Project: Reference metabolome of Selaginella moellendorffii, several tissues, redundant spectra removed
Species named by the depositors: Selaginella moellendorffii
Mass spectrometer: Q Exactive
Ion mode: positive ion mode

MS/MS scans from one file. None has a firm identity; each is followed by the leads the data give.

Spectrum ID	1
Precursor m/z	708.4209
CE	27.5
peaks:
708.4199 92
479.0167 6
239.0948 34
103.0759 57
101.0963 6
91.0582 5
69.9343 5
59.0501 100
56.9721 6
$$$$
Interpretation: Low-mass fragments fit 103.0759 C5H11O2+, 101.0963 C6H13O+. No formula scored well. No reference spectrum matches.

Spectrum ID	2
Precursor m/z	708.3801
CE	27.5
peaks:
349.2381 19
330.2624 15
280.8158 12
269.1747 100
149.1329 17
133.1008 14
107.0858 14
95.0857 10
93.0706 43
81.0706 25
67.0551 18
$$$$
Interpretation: Formula candidates: C33H58NO15+ 0.59. The first would be C33H54O15 as [M+NH4]+. Under C33H58NO15+: fragments: 349.2381 C21H33O4+, 269.1747 C15H25O4+, 149.1329 C11H17+, 133.1008 C10H13+, 107.0858 C8H11+, 95.0857 C7H11+, 93.0706 C7H9+, 81.0706 C6H9+, 67.0551 C5H7+. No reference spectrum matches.

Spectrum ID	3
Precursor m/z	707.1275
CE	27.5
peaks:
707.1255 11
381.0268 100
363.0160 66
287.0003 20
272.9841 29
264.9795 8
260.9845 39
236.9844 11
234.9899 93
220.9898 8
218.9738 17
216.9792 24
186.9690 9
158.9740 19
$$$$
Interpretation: Formula candidates: C29H34NaO15P2+ 0.10. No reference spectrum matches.

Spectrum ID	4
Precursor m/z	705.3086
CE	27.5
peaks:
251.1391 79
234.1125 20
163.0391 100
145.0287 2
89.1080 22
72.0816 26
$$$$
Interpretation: Low-mass fragments fit 89.1080 C4H13N2+. Formula candidates: C31H49N2O16+ 0.16. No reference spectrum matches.

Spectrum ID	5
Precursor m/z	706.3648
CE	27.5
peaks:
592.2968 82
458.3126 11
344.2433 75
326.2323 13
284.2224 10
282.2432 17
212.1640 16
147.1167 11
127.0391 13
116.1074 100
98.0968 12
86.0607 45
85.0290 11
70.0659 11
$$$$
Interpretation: Formula candidates: C33H56NO15+ 0.88. Under C33H56NO15+: fragment formulas: 592.2968 C27H46NO13+, 458.3126 C24H44NO7+, 344.2433 C18H34NO5+, 326.2323 C18H32NO4+, 284.2224 C16H30NO3+, 282.2432 C17H32NO2+, 212.1640 C12H22NO2+, 147.1167 C11H15+, 127.0391 C6H7O3+, 116.1074 C6H14NO+, 98.0968 C6H12N+, 86.0607 C4H8NO+, 85.0290 C4H5O2+, 70.0659 C4H8N+. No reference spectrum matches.

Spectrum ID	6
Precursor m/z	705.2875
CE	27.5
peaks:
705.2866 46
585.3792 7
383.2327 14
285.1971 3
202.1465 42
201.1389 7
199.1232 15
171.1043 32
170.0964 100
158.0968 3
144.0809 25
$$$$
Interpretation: Low-mass fragments fit 170.0964 C12H12N+, 144.0809 C10H10N+. Formula candidates: C34H45N2O14+ 0.21. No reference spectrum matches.

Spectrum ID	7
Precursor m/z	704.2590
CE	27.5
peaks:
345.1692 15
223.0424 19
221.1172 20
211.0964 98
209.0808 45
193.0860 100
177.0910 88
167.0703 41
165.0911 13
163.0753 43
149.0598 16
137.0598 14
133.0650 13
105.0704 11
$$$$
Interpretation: Low-mass fragments fit 105.0704 C8H9+. Formula candidates: C27H46NO20+ 0.43. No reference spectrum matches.

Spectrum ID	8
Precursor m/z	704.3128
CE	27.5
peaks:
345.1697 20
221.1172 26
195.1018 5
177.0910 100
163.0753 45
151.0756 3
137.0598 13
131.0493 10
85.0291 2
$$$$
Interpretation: [M+NH4]+ of C32H46O16; a weak lead is Secoisolariciresinol diglucoside, COc1cc(CC(COC2OC(CO)C(O)C(O)C2O)C(COC2OC(CO)C(O)C(O)C2O)Cc2ccc(O)c(OC)c2)ccc1O or something close to it. (p = 0.56).
Structure candidates for C32H46O16 [M+NH4]+, most likely first: Secoisolariciresinol diglucoside, COc1cc(CC(COC2OC(CO)C(O)C(O)C2O)C(COC2OC(CO)C(O)C(O)C2O)Cc2ccc(O)c(OC)c2)ccc1O, p=0.56 | something else, p=0.44
Peak assignments: 131.0493: C9H7O+ | 137.0598: C8H9O2+ | 163.0753: C10H11O2+ | 177.0910: C11H13O2+ | 195.1018: C11H15O3+ | 221.1172: C13H17O3+ | 345.1697: C20H25O5+

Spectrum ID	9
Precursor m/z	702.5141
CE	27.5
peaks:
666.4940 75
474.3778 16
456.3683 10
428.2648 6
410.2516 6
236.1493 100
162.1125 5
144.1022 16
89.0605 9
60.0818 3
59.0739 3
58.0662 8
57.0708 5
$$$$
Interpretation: Precursor loses 2 H2O to 666.4940. Low-mass fragments fit 144.1022 C7H14NO2+. Formula candidates: C38H72NO10+ 0.25. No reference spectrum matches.

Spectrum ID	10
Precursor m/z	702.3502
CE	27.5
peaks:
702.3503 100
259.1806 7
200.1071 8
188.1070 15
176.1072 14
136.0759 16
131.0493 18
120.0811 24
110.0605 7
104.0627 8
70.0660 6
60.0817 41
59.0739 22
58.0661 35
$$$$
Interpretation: Low-mass fragments fit 136.0759 C8H10NO+, 120.0811 C8H10N+, 110.0605 C6H8NO+. No formula scored well. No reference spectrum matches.

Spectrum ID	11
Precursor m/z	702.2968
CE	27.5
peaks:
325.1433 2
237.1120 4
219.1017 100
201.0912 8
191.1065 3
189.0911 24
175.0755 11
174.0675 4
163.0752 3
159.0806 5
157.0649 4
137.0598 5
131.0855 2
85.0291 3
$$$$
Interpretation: [M+NH4]+ of C32H44O16; a weak lead is COc1cc(C2c3cc(O)c(OC)cc3CC(CO)C2COC2OC(CO)C(O)C(O)C2OC2OC(CO)C(O)C(O)C2O)ccc1O or something close to it. Class: Lignan glycosides. (p = 0.53).
Structure candidates for C32H44O16 [M+NH4]+, most likely first: COc1cc(C2c3cc(O)c(OC)cc3CC(CO)C2COC2OC(CO)C(O)C(O)C2OC2OC(CO)C(O)C(O)C2O)ccc1O, p=0.13 | Clemastanin B, COc1cc(CC2COC(c3ccc(OC4OC(CO)C(O)C(O)C4O)c(OC)c3)C2CO)ccc1OC1OC(CO)C(O)C(O)C1O, p=0.08 | something else, p=0.79
Peak assignments: 137.0598: C8H9O2+ | 157.0649: C11H9O+ | 159.0806: C11H11O+ | 175.0755: C11H11O2+ | 189.0911: C12H13O2+ | 201.0912: C13H13O2+ | 219.1017: C13H15O3+

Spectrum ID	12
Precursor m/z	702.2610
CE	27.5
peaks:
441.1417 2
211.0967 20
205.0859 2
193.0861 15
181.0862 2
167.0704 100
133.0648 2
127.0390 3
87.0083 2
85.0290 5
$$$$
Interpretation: Likely formula C31H40O17 ([M+NH4]+, ion C31H44NO17+). (p = 0.90).
Peak assignments: 85.0290: C4H5O2+ | 167.0704: C9H11O3+ | 193.0861: C11H13O3+ | 211.0967: C11H15O4+

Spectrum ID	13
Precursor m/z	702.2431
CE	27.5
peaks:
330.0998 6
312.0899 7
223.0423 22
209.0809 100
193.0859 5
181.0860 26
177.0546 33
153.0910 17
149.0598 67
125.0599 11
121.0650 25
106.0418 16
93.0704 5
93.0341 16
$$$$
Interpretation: Low-mass fragments fit 125.0599 C7H9O2+, 121.0650 C8H9O+, 93.0704 C7H9+, 93.0341 C6H5O+. Formula candidates: C25H45NNaO20+ 0.16. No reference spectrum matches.

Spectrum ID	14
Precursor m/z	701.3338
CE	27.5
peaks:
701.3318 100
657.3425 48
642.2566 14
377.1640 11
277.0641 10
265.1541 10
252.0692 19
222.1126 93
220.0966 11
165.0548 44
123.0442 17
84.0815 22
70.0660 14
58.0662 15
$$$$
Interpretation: Formula candidates: C40H47F2N4O3S+ 0.53. The first would be C40H46F2N4O3S as [M+H]+. Under C40H47F2N4O3S+: assigned ions: 657.3425 C39H47F2N4OS+, 377.1640 C18H25N4O3S+, 265.1541 C12H23F2N2S+, 252.0692 C12H14NO3S+, 123.0442 C7H7O2+, 84.0815 C5H10N+, 70.0660 C4H8N+, 58.0662 C3H8N+. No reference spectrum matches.

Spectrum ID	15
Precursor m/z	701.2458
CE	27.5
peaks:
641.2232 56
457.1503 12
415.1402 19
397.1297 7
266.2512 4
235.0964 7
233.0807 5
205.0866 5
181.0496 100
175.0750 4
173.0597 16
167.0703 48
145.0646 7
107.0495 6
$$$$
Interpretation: Low-mass fragments fit 145.0646 C10H9O+, 107.0495 C7H7O+. No formula scored well. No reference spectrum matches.

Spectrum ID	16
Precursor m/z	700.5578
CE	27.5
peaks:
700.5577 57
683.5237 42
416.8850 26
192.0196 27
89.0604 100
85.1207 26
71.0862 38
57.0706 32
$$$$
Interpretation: [M+NH4]+ of C36H74O11; a weak lead is CCCCCCCCCCCCCCCCOCCOCCOCCOCCOCCOCCOCCOCCOCCOCCO or something close to it. (p = 0.64).
Structure candidates for C36H74O11 [M+NH4]+, most likely first: CCCCCCCCCCCCCCCCOCCOCCOCCOCCOCCOCCOCCOCCOCCOCCO, p=0.64 | something else, p=0.36
Peak assignments: 57.0706: C4H9+ | 71.0862: C5H11+ | 89.0604: C4H9O2+ | 700.5577: C36H78NO11+ precursor

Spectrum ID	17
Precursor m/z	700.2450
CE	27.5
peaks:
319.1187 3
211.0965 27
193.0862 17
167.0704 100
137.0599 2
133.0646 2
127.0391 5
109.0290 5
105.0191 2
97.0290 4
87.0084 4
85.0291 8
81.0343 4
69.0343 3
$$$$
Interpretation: Likely formula C31H38O17 ([M+NH4]+, ion C31H42NO17+). (p = 0.84).
Peak assignments: 81.0343: C5H5O+ | 85.0291: C4H5O2+ | 97.0290: C5H5O2+ | 109.0290: C6H5O2+ | 127.0391: C6H7O3+ | 167.0704: C9H11O3+ | 193.0862: C11H13O3+ | 211.0965: C11H15O4+

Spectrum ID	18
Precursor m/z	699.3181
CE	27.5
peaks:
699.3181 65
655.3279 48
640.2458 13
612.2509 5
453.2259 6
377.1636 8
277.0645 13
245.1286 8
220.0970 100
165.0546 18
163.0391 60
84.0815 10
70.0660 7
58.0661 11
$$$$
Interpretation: Precursor loses CO2 to 655.3279, C3H9N to 640.2458. Low-mass fragments fit 84.0815 C5H10N+. No formula scored well. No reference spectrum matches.

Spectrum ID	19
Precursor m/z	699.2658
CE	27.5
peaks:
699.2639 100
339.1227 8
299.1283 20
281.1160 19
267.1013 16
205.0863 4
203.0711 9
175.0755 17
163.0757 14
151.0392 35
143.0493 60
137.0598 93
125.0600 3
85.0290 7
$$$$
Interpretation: Best ion formula, uncertain: C36H43O14+. (p = 0.83).
Peak assignments: 85.0290: C4H5O2+ | 137.0598: C8H9O2+ | 143.0493: C10H7O+ | 151.0392: C8H7O3+ | 163.0757: C10H11O2+ | 175.0755: C11H11O2+ | 203.0711: C12H11O3+ | 205.0863: C12H13O3+ | 267.1013: C17H15O3+ | 299.1283: C18H19O4+ | 339.1227: C20H19O5+ | 699.2639: C36H43O14+ precursor

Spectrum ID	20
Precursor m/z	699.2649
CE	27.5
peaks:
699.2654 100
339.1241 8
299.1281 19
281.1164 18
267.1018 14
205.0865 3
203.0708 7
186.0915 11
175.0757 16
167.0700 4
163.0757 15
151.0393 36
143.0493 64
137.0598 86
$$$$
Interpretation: Best ion formula, uncertain: C36H43O14+. (p = 0.83).
Peak assignments: 137.0598: C8H9O2+ | 143.0493: C10H7O+ | 151.0393: C8H7O3+ | 163.0757: C10H11O2+ | 167.0700: C9H11O3+ | 175.0757: C11H11O2+ | 203.0708: C12H11O3+ | 267.1018: C17H15O3+ | 299.1281: C18H19O4+ | 339.1241: C20H19O5+ | 699.2654: C36H43O14+ precursor

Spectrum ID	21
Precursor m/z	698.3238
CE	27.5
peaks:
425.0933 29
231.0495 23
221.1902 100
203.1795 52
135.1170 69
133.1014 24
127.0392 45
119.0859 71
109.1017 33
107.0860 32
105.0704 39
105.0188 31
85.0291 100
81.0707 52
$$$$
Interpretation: Best ion formula, uncertain: C30H52NO17+. (p = 0.75).
Peak assignments: 81.0707: C6H9+ | 85.0291: C4H5O2+ | 105.0188: C3H5O4+ | 105.0704: C8H9+ | 107.0860: C8H11+ | 109.1017: C8H13+ | 119.0859: C9H11+ | 127.0392: C6H7O3+ | 133.1014: C10H13+ | 135.1170: C10H15+ | 203.1795: C15H23+ | 221.1902: C15H25O+ | 231.0495: C9H11O7+ | 425.0933: C15H21O14+

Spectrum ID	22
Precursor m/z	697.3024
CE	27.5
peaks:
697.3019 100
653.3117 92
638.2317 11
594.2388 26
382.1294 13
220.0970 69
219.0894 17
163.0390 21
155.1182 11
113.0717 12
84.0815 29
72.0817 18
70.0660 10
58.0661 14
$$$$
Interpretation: Precursor loses CO2 to 653.3117. Low-mass fragments fit 155.1182 C8H15N2O+, 113.0717 C5H9N2O+. No formula scored well. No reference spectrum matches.

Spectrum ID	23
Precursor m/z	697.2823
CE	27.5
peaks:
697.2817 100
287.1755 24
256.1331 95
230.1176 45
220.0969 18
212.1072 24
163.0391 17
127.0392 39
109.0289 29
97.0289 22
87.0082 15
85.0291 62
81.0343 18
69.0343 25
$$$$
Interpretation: Low-mass fragments fit 127.0392 C6H7O3+, 109.0289 C6H5O2+, 97.0289 C5H5O2+, 87.0082 C3H3O3+, 85.0291 C4H5O2+. Formula candidates: C32H45N2O15+ 0.48. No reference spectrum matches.

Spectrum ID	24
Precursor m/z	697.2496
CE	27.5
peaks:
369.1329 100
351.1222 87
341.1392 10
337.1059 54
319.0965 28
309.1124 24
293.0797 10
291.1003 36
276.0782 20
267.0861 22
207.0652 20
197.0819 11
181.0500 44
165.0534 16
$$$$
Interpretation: Best ion formula, uncertain: C36H41O14+. (p = 0.60).
Peak assignments: 181.0500: C9H9O4+ | 197.0819: C10H13O4+ | 207.0652: C11H11O4+ | 267.0861: C13H15O6+ | 276.0782: C18H12O3+• | 309.1124: C19H17O4+ | 319.0965: C20H15O4+ | 341.1392: C20H21O5+ | 351.1222: C21H19O5+ | 369.1329: C21H21O6+

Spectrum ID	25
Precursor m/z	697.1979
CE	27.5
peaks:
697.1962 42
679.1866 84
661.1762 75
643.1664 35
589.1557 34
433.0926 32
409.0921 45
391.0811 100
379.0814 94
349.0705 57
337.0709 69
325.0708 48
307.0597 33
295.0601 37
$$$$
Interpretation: Likely formula C31H36O18 ([M+H]+, ion C31H37O18+). Class: Flavonoids. (p = 1.00).
Peak assignments: 295.0601: C17H11O5+ | 307.0597: C18H11O5+ | 325.0708: C18H13O6+ | 337.0709: C19H13O6+ | 349.0705: C20H13O6+ | 379.0814: C21H15O7+ | 409.0921: C22H17O8+ | 589.1557: C28H29O14+ | 643.1664: C31H31O15+ | 661.1762: C31H33O16+ | 679.1866: C31H35O17+ | 697.1962: C31H37O18+ precursor

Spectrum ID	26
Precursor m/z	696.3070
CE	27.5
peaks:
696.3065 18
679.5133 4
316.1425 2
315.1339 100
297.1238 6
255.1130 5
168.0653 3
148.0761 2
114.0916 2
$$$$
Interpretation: Formula candidates: C43H42N3O6+ 0.14. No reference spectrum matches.

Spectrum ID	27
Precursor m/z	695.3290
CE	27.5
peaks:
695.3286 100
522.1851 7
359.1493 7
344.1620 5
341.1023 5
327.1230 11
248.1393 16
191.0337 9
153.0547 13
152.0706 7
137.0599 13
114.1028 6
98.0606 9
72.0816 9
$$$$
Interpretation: Low-mass fragments fit 153.0547 C8H9O3+, 152.0706 C8H10NO2+, 114.1028 C5H12N3+, 98.0606 C5H8NO+. No formula scored well. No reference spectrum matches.

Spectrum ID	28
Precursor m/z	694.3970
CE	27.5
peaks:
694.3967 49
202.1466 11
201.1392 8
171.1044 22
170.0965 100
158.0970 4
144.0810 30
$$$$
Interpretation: Low-mass fragments fit 170.0965 C12H12N+, 144.0810 C10H10N+. No formula scored well. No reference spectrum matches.

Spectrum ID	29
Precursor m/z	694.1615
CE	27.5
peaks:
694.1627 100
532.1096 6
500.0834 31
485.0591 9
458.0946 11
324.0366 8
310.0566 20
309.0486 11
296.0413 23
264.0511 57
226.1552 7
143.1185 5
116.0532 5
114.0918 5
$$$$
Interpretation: Precursor loses C6H10O5 to 532.1096. Low-mass fragments fit 143.1185 C7H15N2O+, 114.0918 C6H12NO+. No formula scored well. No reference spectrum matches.
